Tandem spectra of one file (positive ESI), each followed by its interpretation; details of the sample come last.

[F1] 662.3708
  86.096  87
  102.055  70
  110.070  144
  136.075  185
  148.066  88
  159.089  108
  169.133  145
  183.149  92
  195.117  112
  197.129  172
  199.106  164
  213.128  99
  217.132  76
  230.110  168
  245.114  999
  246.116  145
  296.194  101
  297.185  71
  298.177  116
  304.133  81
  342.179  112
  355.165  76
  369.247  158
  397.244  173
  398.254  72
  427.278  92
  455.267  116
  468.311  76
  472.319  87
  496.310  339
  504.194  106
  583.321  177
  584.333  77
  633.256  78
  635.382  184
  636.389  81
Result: Fragments with one fitting formula: 102.055 C4H8NO2+, 86.096 C5H12N+. No formula scored well. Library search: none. Eluted at 4.2 min.

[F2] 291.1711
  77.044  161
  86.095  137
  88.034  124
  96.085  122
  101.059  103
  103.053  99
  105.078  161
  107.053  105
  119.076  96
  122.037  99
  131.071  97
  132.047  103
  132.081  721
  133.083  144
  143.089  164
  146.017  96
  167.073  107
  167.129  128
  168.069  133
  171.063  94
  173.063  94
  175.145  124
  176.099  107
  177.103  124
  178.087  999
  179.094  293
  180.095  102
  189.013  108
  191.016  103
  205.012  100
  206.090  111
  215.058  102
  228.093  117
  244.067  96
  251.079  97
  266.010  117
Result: Likely formula C16H22N2O3 ([M+H]+, ion C16H23N2O3+). A better scan would help confirm this. (p = 0.82). Eluted at 4.2 min.

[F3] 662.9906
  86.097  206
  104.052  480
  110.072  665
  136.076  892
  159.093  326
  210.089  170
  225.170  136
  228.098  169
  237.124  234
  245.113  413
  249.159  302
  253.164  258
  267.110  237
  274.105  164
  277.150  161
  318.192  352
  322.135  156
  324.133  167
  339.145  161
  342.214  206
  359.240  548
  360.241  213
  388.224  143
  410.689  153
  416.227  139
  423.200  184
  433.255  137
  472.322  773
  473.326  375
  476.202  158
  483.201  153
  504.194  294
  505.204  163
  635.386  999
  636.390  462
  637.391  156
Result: Fragments with one fitting formula: 86.097 C5H12N+. Possible markers: 86.097 (leucine or isoleucine immonium). No formula scored well. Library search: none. Eluted at 4.2 min.

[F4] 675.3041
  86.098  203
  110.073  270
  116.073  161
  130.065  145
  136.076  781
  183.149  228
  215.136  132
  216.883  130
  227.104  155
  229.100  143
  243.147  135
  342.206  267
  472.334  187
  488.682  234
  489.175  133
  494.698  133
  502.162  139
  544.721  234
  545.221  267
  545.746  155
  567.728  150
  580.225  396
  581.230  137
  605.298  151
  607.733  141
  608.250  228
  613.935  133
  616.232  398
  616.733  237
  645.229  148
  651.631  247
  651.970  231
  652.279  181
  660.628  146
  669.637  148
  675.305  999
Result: Precursor loses C3H9N to 616.232. Fragments with one fitting formula: 86.098 C5H12N+. Possible markers: 86.098 (leucine or isoleucine immonium). No formula scored well. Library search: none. Eluted at 4.2 min.

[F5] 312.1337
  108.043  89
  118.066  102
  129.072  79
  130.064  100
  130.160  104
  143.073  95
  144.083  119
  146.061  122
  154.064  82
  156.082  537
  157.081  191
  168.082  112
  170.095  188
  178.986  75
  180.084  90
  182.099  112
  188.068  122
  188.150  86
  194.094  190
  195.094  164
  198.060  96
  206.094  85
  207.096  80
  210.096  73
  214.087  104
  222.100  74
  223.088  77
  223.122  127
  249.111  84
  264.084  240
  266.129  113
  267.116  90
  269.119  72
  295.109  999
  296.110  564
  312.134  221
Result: Precursor loses NH3 to 295.109, CH2O2 to 266.129. Likely formula C17H17N3O3 ([M+H]+, ion C17H18N3O3+). (p = 0.78). Eluted at 4.2 min.

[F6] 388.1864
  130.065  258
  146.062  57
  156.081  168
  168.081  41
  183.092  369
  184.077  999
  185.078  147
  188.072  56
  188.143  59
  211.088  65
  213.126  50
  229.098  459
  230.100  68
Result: Tentative formulas, best first: C20H26N3O5+ (100% of fragment height). The first would be C20H25N3O5 as [M+H]+. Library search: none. Eluted at 4.2 min.

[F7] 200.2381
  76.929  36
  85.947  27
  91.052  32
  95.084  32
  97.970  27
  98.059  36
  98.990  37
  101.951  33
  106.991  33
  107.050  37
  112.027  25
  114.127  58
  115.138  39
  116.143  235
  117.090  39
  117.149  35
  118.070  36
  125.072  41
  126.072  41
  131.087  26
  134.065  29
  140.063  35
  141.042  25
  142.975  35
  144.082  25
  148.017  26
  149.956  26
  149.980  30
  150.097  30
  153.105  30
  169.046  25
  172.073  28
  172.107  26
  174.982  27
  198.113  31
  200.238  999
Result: Tentative composition C13H30N+. Eluted at 4.2 min.

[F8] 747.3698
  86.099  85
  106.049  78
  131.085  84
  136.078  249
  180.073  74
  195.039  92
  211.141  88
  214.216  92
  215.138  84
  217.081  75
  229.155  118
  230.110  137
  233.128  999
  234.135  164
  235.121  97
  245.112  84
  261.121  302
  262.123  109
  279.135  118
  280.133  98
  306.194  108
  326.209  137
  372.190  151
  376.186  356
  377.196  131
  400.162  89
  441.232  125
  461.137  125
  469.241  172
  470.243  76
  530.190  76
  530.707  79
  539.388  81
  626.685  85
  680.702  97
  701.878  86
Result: Likely formula C39H50N6O9 ([M+H]+, ion C39H51N6O9+). A better scan would help confirm this. (p = 0.85). Eluted at 4.3 min.

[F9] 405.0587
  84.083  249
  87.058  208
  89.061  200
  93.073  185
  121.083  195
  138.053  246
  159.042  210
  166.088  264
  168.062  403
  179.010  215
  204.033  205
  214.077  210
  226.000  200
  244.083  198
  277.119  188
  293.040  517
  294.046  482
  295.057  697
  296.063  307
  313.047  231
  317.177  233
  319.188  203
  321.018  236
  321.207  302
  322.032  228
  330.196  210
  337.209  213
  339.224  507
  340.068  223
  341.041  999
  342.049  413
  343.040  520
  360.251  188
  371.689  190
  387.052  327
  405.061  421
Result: Precursor loses CH2O2 + H2O to 341.041. Fragments with one fitting formula: 89.061 C4H9O2+. Possible markers: 89.061 (polyethylene glycol unit). Tentative formulas, best first: C14H17N2O10S+ (81% of fragment height). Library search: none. Eluted at 4.4 min.

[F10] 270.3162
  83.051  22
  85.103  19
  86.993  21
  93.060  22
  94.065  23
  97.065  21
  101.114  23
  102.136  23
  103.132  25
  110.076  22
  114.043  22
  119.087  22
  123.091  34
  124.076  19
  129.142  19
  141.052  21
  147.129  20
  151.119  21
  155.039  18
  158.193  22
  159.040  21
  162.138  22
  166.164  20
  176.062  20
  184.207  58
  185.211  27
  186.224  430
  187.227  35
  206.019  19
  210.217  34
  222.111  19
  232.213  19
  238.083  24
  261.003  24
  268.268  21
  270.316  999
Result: Tentative composition C18H40N+. Eluted at 4.5 min.

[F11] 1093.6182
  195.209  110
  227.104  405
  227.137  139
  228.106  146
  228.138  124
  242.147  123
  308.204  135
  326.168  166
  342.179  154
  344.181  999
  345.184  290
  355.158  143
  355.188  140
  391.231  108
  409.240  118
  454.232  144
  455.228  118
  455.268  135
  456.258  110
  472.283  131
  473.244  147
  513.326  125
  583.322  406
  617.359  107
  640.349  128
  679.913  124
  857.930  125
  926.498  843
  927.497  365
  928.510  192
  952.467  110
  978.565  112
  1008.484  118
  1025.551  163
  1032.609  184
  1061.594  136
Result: Precursor loses CH4O to 1061.594, C5H8 to 1025.551. No formula scored well. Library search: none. Eluted at 4.6 min.

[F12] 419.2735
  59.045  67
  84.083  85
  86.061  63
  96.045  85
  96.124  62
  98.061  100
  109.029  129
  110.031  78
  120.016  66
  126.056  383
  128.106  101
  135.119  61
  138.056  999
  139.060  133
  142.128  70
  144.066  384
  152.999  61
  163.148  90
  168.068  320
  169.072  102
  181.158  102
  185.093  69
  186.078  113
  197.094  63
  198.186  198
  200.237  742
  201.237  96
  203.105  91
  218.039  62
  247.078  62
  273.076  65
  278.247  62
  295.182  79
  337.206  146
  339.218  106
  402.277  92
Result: Likely formula C20H38N2O7 ([M+H]+, ion C20H39N2O7+). A better scan would help confirm this. (p = 0.81). Eluted at 4.7 min.

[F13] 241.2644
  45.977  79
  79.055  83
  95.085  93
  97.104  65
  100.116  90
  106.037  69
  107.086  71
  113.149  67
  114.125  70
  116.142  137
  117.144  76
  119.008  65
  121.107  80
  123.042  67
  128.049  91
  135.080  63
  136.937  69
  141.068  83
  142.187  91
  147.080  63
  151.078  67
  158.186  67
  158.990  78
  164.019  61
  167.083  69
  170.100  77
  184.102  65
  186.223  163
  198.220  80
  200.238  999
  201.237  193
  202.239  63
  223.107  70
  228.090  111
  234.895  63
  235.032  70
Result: Fragments with one fitting formula: 116.142 C7H18N+. Tentative formulas, best first: C15H33N2+ (47% of fragment height). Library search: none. Eluted at 4.7 min.

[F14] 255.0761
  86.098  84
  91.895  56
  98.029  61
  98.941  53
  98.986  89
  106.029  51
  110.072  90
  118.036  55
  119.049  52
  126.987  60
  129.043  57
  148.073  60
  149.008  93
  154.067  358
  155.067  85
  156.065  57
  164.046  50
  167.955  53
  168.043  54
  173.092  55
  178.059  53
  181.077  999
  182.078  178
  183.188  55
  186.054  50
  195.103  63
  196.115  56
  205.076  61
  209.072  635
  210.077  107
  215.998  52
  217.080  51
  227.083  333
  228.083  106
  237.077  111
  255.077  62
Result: Precursor loses CO to 227.083, CH2O2 to 209.072, C2H2O3 to 181.077. Likely formula C14H10N2O3 ([M+H]+, ion C14H11N2O3+). (p = 0.81). Eluted at 4.7 min.

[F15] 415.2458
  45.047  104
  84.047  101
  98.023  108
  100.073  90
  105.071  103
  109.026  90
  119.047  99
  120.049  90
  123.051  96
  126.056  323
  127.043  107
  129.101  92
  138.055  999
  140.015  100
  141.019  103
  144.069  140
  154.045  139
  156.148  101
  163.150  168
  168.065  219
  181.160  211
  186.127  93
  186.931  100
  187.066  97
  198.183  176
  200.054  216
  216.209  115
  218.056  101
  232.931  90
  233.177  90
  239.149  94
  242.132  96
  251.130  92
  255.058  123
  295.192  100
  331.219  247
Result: Fragments with one fitting formula: 163.150 C12H19+, 156.148 C8H18N3+. Tentative formulas, best first: C19H32N6NaO3+ (92% of fragment height). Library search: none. Eluted at 4.8 min.

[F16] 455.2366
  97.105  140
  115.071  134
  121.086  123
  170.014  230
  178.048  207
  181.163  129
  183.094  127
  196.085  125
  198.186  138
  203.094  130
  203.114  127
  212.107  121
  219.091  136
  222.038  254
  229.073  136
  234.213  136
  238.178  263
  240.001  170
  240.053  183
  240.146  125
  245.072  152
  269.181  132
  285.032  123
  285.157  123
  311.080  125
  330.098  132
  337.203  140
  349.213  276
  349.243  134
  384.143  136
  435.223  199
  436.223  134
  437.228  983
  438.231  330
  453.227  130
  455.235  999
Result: Precursor loses H2O to 437.228. Fragments with one fitting formula: 121.086 C5H13O3+. Tentative formulas, best first: C26H35N2O3S+ (79% of fragment height). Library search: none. Eluted at 4.8 min.

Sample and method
Source given for the study: environmental samples
Acquired on: maXis
Preparation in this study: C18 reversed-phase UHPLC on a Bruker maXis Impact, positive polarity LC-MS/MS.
Setting: cave
Material: bacterial isolate
Study: Cave Bacteria Metabolic Profiling
Repository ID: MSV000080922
